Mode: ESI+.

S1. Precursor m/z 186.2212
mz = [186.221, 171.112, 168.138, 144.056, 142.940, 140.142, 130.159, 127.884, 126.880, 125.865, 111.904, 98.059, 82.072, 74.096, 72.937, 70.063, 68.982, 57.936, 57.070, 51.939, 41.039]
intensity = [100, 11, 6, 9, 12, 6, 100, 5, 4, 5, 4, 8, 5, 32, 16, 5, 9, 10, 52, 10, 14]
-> Tentative composition C12H28N+. This spectrum alone may not be enough to confirm it.
Peak assignments: 41.039 = C3H5+; 57.070 = C4H9+; 74.096 = C4H12N+; 130.159 = C8H20N+ loss of C4H8; 186.221 = C12H28N+ precursor

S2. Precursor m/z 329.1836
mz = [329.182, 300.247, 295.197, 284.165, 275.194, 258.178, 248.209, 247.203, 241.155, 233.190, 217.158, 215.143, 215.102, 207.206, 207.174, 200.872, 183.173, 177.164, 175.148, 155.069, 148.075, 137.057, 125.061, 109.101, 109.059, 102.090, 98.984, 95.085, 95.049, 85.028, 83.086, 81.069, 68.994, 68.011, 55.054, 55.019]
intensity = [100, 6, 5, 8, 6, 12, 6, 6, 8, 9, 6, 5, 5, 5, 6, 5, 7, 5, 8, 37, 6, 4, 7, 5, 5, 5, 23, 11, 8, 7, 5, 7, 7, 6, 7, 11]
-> Fragments with one fitting formula: 109.101 C8H13+, 95.085 C7H11+, 95.049 C6H7O+, 85.028 C4H5O2+, 83.086 C6H11+, 55.054 C4H7+.

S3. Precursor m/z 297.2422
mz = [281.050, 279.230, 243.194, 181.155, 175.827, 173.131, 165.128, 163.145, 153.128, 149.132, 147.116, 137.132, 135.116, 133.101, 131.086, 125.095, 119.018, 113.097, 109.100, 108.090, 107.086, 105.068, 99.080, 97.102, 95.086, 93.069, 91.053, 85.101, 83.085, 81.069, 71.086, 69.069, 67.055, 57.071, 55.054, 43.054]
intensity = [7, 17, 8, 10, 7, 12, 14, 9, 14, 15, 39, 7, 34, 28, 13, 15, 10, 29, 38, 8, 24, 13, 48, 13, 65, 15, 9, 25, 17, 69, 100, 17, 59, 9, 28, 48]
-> Ion C18H33O3+, likely [M+H]+ of C18H32O3; structure open. Class: Fatty Acyls.
Peak assignments: 43.054 = C3H7+; 55.054 = C4H7+; 69.069 = C5H9+; 71.086 = C5H11+; 81.069 = C6H9+; 83.085 = C6H11+; 85.101 = C6H13+; 91.053 = C7H7+; 93.069 = C7H9+; 95.086 = C7H11+; 97.102 = C7H13+; 99.080 = C6H11O+; 107.086 = C8H11+; 109.100 = C8H13+; 125.095 = C8H13O+; 131.086 = C10H11+; 133.101 = C10H13+; 135.116 = C10H15+; 137.132 = C10H17+; 147.116 = C11H15+; 149.132 = C11H17+; 165.128 = C11H17O+; 243.194 = C14H27O3+ loss of C4H6; 279.230 = C18H31O2+ loss of H2O

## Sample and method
Organism or sample type: Homo sapiens
Acquired on: 6545 Q-TOF LC/MS
Study: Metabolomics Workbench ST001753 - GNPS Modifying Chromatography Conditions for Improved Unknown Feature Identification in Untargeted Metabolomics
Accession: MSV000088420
